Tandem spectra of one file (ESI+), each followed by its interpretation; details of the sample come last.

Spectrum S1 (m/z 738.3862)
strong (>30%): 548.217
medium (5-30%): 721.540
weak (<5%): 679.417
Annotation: Tentatively Antioxidant TH-1790, Cc1cc(C(C)(C)C)c(O)c(C)c1Cn1c(=O)n(Cc2c(C)cc(C(C)(C)C)c(O)c2C)c(=O)n(Cc2c(C)cc(C(C)(C)C)c(O)c2C)c1=O (C42H57N3O6, [M+K]+). This ion alone may not settle the call. It comes off at 625 s.

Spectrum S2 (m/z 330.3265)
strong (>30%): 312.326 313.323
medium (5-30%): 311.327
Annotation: Best ion formula, uncertain: C20H42NO2+. The selected precursor is its M+2 isotope peak. It comes off at 653 s.

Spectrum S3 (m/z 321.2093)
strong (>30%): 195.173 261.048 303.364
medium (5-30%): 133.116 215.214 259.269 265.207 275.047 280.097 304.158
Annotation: Not annotated. It comes off at 534 s.

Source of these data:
Organism: Homo sapiens
MS platform: LTQ Velos ETD
Study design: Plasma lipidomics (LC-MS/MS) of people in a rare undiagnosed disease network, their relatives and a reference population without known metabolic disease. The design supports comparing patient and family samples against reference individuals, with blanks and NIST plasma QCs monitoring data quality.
Method: LC-MS/MS lipidomics positive mode
Material: blood plasma
Clinical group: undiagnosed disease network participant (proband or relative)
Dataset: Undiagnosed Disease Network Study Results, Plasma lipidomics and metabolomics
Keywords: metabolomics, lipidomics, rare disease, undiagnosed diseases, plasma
